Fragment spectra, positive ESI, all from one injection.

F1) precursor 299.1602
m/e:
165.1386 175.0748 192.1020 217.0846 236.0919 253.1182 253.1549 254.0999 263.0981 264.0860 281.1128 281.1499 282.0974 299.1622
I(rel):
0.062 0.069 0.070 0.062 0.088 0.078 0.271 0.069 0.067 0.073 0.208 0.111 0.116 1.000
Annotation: Neutral losses: H2O to 281.1499, CH2O2 to 253.1549, C2H6O to 253.1182. Fragments with one fitting formula: 165.1386 C10H17N2+. Retention time: 2.5 min.

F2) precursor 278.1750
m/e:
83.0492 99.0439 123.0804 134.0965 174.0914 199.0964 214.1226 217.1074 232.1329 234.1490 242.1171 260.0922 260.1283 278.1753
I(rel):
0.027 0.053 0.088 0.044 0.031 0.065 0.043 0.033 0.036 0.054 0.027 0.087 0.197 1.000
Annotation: Tentative composition C16H24NO3+. A better scan would help confirm this. Retention time: 3.2 min.

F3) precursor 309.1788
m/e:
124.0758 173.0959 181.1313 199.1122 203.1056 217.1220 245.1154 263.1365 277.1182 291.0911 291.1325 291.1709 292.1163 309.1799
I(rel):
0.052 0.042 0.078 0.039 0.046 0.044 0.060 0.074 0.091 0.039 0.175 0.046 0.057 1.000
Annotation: Tentative composition C14H26N2NaO4+. Another ion of the same compound would help confirm this. Confidence 0.80. Retention time: 3.9 min.
Peaks: m/z 309.1799 precursor; m/z 263.1365 C12H20N2NaO3+ (loss of C2H6O); m/z 217.1220 C14H17O2+ (loss of H9N2NaO2); m/z 181.1313 C8H18N2NaO+; m/z 173.0959 C12H13O+; m/z 124.0758 C7H10NO+

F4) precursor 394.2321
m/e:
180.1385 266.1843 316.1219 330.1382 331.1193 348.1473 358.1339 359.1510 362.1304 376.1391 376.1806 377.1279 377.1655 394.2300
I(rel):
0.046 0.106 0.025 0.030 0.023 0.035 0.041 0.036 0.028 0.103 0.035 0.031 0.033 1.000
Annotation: Composition C18H33N3NaO5+; not identified further. Another ion of the same compound would help confirm this. Retention time: 4.0 min.

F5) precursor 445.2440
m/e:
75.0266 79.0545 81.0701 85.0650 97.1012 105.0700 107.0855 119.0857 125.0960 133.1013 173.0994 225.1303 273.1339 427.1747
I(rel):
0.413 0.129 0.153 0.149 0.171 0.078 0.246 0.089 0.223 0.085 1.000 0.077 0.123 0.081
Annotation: Tentative formulas, best first: C23H41O4S2+ (96% of fragment height). Under C23H41O4S2+: assigned ions: 273.1339 C14H25OS2+, 225.1303 C13H21OS+, 173.0994 C9H17OS+, 133.1013 C10H13+, 125.0960 C8H13O+, 119.0857 C9H11+, 107.0855 C8H11+, 105.0700 C8H9+, 97.1012 C7H13+, 85.0650 C5H9O+, 81.0701 C6H9+, 79.0545 C6H7+, 75.0266 C3H7S+. Retention time: 6.0 min.

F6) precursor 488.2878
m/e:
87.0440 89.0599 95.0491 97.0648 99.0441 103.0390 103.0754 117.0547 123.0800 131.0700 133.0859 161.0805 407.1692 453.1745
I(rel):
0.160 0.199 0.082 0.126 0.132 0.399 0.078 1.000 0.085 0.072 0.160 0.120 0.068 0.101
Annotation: Fragments with one fitting formula: 133.0859 C6H13O3+, 131.0700 C6H11O3+, 117.0547 C5H9O3+, 103.0754 C5H11O2+, 103.0390 C4H7O3+, 99.0441 C5H7O2+, 97.0648 C6H9O+, 95.0491 C6H7O+, 89.0599 C4H9O2+, 87.0440 C4H7O2+. Retention time: 6.1 min.

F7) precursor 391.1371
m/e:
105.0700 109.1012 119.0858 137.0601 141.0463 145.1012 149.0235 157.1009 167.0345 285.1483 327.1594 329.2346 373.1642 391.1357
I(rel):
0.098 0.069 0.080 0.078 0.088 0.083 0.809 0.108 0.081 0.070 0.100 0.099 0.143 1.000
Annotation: Fragments with one fitting formula: 157.1009 C12H13+, 145.1012 C11H13+, 137.0601 C8H9O2+, 119.0858 C9H11+, 109.1012 C8H13+, 105.0700 C8H9+. Retention time: 6.5 min.

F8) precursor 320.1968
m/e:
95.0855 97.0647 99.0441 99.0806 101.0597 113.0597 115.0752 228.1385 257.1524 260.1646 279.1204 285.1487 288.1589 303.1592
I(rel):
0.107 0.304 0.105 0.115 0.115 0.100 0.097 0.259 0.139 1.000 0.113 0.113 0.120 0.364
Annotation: Fragments with one fitting formula: 115.0752 C6H11O2+, 113.0597 C6H9O2+, 101.0597 C5H9O2+, 99.0806 C6H11O+, 99.0441 C5H7O2+, 97.0647 C6H9O+, 95.0855 C7H11+. Retention time: 8.3 min.

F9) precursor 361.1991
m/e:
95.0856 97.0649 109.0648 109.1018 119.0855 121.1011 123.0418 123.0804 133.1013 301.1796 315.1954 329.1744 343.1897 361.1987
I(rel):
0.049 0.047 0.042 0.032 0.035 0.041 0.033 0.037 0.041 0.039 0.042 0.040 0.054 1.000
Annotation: Tentative composition C19H30NaO5+. Confidence 0.54. Retention time: 9.7 min.
Peaks: m/z 361.1987 precursor; m/z 301.1796 C19H25O3+ (loss of H5NaO2); m/z 133.1013 C10H13+; m/z 123.0418 C5H8NaO2+; m/z 121.1011 C9H13+; m/z 119.0855 C9H11+; m/z 109.1018 C8H13+; m/z 109.0648 C7H9O+; m/z 97.0649 C6H9O+; m/z 95.0856 C7H11+

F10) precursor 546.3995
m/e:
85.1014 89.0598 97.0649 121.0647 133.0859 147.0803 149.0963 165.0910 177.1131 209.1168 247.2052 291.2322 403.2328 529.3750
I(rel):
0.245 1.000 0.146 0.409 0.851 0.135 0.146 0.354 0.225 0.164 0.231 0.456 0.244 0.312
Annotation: Tentatively CCCCCCCCCc1ccc(OCCOCCOCCOCCOCCOCCOCCO)cc1 or a related isomer (C29H52O8, [M+NH4]+). Class: Benzene and substituted derivatives. Confidence 0.52. Retention time: 10.7 min.
Possible structures for C29H52O8 [M+NH4]+ (probability): CCCCCCCCCc1ccc(OCCOCCOCCOCCOCCOCCOCCO)cc1, p=0.21; CCCCCCC(C)(C)c1ccc(OCCOCCOCCOCCOCCOCCOCCO)cc1, p=0.18; not listed, p=0.61
Peaks: m/z 529.3750 C29H53O8+ (loss of NH3); m/z 403.2328 C20H35O8+; m/z 291.2322 C19H31O2+; m/z 247.2052 C17H27O+; m/z 209.1168 C12H17O3+; m/z 165.0910 C10H13O2+; m/z 149.0963 C10H13O+; m/z 147.0803 C10H11O+; m/z 121.0647 C8H9O+; m/z 97.0649 C6H9O+; m/z 85.1014 C6H13+

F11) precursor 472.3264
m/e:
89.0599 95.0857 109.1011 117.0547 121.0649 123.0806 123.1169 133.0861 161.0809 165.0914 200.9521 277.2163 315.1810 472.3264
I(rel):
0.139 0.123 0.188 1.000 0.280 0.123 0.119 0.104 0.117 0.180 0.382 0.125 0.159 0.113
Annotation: Ion C25H46NO7+, likely [M+NH4]+ of C25H42O7; structure open. Confidence 0.89. Retention time: 10.8 min.
Peaks: m/z 472.3264 precursor; m/z 315.1810 C16H27O6+; m/z 277.2163 C18H29O2+; m/z 165.0914 C10H13O2+; m/z 161.0809 C7H13O4+; m/z 123.1169 C9H15+; m/z 121.0649 C8H9O+; m/z 117.0547 C5H9O3+; m/z 109.1011 C8H13+; m/z 95.0857 C7H11+

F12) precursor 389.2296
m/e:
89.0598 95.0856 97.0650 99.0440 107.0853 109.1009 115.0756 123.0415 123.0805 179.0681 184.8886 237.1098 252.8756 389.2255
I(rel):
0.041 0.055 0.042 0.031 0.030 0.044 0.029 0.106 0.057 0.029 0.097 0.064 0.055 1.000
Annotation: Fragments with one fitting formula: 115.0756 C6H11O2+, 109.1009 C8H13+, 107.0853 C8H11+, 99.0440 C5H7O2+, 97.0650 C6H9O+, 95.0856 C7H11+, 89.0598 C4H9O2+. Retention time: 10.9 min.

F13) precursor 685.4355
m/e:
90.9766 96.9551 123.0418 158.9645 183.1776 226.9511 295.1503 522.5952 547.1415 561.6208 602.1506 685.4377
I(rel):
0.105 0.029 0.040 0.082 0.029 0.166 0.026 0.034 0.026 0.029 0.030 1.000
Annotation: Composition C42H63NaO4P+; not identified further. Another ion of the same compound would help confirm this. Retention time: 13.1 min.

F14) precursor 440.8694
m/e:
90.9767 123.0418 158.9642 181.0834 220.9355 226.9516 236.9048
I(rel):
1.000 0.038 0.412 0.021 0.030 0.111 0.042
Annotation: Reads as inorganic or metal-containing ion. Confidence 0.80. Retention time: 13.1 min.

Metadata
Source given for the study: environmental samples
Acquired on: Q Exactive
Setting: dark incubation experiment
Material: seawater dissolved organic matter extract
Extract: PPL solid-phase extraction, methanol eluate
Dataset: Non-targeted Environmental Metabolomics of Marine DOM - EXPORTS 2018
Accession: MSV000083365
